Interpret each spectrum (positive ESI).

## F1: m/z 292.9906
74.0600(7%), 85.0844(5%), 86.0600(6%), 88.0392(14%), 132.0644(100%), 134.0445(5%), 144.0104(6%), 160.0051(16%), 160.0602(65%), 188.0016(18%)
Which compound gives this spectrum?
Low-mass fragments fit 88.0392 C3H6NO2+, 86.0600 C4H8NO+, 74.0600 C3H8NO+. tR 3.7 min.

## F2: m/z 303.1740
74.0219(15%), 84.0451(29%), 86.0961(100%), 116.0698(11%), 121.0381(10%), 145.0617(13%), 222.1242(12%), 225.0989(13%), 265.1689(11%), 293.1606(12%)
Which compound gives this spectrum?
Low-mass fragments fit 116.0698 C5H10NO2+, 86.0961 C5H12N+, 84.0451 C4H6NO+. Possible markers: 86.0961 (leucine or isoleucine immonium), 84.0451 (glutamate or glutamine fragment). Formula candidates: C14H27N2O3S+ (score 0.08, explains 43%). tR 4.0 min.

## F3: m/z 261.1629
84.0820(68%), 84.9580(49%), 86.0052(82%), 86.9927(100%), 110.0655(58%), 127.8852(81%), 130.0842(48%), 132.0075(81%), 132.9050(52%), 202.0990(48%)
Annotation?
No annotation. tR 3.0 min.

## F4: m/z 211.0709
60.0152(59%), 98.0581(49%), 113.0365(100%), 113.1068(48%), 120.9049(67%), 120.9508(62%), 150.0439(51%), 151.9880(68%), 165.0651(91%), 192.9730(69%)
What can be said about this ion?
Neutral losses: CH2O2 to 165.0651. tR 3.2 min.

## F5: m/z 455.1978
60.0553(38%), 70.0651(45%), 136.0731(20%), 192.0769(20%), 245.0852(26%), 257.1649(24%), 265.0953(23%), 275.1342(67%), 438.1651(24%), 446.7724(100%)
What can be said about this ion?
Neutral losses: C6H12O6 to 275.1342. Low-mass fragments fit 70.0651 C4H8N+. Possible markers: 70.0651 (proline immonium). tR 3.7 min.

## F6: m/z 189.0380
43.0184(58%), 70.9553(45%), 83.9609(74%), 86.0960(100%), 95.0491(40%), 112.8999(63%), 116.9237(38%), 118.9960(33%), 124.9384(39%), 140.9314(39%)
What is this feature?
Composition C6H6N4NaO2+; not identified further. Another ion of the same compound would help confirm this. Some main peaks are unassigned, so the spectrum may be mixed. tR 3.3 min.

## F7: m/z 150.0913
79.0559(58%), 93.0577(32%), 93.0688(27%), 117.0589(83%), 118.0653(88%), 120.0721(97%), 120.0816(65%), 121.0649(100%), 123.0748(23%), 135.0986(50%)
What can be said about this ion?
Ion C9H12NO+, likely [M+H]+ of C9H11NO; structure open. tR 3.8 min.

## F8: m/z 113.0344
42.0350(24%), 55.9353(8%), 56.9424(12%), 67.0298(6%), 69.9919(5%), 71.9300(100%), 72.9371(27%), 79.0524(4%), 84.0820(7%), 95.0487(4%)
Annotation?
Tentative composition C4H5N2O2+. Some main peaks are unassigned, so the spectrum may be mixed. tR 3.7 min.

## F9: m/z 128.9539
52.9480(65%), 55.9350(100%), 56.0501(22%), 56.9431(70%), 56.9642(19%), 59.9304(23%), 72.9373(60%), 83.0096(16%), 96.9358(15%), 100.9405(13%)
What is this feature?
Likely inorganic or metal-containing ion. Estimated probability 0.80. tR 3.6 min.

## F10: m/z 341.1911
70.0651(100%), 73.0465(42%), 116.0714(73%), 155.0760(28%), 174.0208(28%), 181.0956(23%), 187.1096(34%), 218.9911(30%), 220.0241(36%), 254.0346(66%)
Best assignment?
Low-mass fragments fit 116.0714 C5H10NO2+, 70.0651 C4H8N+. Possible markers: 70.0651 (proline immonium). tR 2.9 min.

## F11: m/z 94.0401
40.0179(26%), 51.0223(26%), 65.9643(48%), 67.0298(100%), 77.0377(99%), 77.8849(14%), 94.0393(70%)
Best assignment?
Ion C4H4N3+, likely [M+H]+ of C4H3N3; structure open. tR 3.4 min.

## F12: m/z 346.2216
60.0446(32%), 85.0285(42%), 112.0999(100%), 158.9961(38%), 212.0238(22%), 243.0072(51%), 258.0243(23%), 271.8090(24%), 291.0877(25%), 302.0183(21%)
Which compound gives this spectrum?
Low-mass fragments fit 85.0285 C4H5O2+, 60.0446 C2H6NO+. tR 3.6 min.

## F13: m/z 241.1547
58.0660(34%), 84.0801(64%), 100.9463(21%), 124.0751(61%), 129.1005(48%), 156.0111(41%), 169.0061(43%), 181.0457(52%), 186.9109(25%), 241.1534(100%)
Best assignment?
Ion C12H21N2O3+, likely [M+H]+ of C12H20N2O3; structure open. tR 3.0 min.

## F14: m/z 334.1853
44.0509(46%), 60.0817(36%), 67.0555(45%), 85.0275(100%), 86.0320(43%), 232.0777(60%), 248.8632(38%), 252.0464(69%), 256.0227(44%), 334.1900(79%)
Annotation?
Low-mass fragments fit 60.0817 C3H10N+. tR 3.6 min.

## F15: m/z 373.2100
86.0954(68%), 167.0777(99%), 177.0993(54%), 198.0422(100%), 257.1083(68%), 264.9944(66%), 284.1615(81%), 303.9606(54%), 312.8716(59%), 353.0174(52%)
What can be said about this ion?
Low-mass fragments fit 86.0954 C5H12N+. Possible markers: 86.0954 (leucine or isoleucine immonium). tR 3.4 min.

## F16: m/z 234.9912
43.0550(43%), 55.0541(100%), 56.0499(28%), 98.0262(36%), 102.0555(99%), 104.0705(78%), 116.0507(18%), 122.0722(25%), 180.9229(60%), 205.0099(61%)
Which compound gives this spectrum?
No annotation. tR 3.8 min.

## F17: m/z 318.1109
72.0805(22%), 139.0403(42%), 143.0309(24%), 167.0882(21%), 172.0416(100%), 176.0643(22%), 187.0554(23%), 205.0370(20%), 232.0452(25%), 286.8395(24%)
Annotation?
Low-mass fragments fit 72.0805 C4H10N+. tR 3.3 min.

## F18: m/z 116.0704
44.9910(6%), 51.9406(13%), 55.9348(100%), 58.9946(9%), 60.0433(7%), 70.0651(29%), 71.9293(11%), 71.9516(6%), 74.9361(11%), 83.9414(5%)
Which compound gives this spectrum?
Composition C5H10NO2+; not identified further. Some main peaks are unassigned, so the spectrum may be mixed. tR 2.9 min.

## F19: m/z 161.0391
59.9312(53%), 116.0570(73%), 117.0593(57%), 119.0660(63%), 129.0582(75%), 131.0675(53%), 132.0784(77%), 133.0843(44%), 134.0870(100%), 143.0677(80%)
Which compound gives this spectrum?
Unknown. tR 3.8 min.

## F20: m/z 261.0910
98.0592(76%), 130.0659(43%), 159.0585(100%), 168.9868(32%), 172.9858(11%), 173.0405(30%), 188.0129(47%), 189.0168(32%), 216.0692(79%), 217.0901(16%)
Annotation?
Neutral losses: CH3NO to 216.0692. Formula candidates: C10H17N2O4S+ (score 0.53, explains 63%). Top candidate: [M+H]+ of C10H16N2O4S. Assuming C10H17N2O4S+: assigned ions: 216.0692 C9H14NO3S+, 159.0585 C6H11N2OS+, 130.0659 C9H8N+, 98.0592 C5H8NO+. tR 3.8 min.

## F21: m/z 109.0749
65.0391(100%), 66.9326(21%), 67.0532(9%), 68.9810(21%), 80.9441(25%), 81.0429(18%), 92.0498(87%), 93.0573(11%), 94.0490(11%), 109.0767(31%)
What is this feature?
Neutral losses: C2H4 to 81.0429. Low-mass fragments fit 92.0498 C6H6N+, 65.0391 C5H5+. tR 3.4 min.

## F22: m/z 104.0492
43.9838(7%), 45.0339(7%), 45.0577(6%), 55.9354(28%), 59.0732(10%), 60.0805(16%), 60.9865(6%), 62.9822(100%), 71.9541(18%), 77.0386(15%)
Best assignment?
Neutral losses: HCN to 77.0386. Low-mass fragments fit 77.0386 C6H5+, 45.0339 C2H5O+. tR 2.9 min.

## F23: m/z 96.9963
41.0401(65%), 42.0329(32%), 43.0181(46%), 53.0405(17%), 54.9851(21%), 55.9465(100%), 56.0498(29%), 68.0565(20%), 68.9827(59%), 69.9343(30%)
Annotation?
Neutral losses: C2H2O to 54.9851. tR 4.0 min.

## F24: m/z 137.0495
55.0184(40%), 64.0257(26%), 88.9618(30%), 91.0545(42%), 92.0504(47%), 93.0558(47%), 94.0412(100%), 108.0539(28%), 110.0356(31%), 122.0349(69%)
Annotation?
Low-mass fragments fit 92.0504 C6H6N+. tR 3.3 min.

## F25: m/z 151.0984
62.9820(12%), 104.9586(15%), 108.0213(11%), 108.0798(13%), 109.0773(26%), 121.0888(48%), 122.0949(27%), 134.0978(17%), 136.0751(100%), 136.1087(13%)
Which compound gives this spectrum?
No annotation. tR 3.9 min.

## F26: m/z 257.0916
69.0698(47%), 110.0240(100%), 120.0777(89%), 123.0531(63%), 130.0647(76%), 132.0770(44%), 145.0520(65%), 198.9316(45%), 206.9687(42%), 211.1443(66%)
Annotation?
Tentative composition C14H13N2O3+. Some main peaks are unassigned, so the spectrum may be mixed. tR 4.0 min.

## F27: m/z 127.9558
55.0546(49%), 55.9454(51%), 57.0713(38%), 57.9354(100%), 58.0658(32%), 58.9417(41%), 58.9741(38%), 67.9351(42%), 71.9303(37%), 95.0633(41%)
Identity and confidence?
Neutral losses: C2H4O2 to 67.9351. tR 3.6 min.

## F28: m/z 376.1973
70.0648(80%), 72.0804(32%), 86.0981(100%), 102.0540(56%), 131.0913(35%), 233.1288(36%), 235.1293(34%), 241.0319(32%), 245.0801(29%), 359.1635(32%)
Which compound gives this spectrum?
Low-mass fragments fit 102.0540 C4H8NO2+, 72.0804 C4H10N+, 70.0648 C4H8N+. Possible markers: 70.0648 (proline immonium). tR 4.0 min.

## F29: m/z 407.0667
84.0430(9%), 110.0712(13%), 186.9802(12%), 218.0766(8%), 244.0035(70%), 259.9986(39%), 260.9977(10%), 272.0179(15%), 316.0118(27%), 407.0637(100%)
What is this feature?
Unassigned. tR 3.1 min.

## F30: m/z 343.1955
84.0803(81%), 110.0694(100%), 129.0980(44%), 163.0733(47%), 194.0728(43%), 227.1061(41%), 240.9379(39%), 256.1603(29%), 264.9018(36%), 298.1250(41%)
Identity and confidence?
Low-mass fragments fit 84.0803 C5H10N+. Possible markers: 84.0803 (lysine or pipecolate immonium). tR 3.2 min.

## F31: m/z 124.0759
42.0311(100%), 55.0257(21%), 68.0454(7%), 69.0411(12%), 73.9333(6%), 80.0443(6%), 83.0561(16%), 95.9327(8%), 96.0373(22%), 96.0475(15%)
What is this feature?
Composition C7H10NO+; not identified further. A better scan would help confirm this. Some main peaks are unassigned, so the spectrum may be mixed. tR 3.1 min.

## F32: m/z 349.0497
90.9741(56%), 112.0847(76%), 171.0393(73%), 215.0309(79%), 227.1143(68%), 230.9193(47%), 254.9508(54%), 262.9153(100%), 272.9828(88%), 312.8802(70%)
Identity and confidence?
Low-mass fragments fit 171.0393 C6H7N2O4+. tR 3.8 min.

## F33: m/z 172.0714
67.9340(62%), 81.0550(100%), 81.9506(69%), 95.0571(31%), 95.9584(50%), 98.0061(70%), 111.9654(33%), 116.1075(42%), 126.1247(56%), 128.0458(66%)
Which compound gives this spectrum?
Tentative composition C6H10N3O3+. Some main peaks are unassigned, so the spectrum may be mixed. tR 3.5 min.

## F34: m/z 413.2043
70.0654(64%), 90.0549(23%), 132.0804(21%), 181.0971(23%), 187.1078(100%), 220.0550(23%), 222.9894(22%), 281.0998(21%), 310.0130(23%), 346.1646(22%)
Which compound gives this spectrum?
Low-mass fragments fit 132.0804 C9H10N+, 90.0549 C3H8NO2+, 70.0654 C4H8N+. Possible markers: 70.0654 (proline immonium). tR 3.0 min.

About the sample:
Species: Homo sapiens
Acquired on: 6545 Q-TOF LC/MS
Sample: method: reversed-phase LC; dose: 5 uL injection
Data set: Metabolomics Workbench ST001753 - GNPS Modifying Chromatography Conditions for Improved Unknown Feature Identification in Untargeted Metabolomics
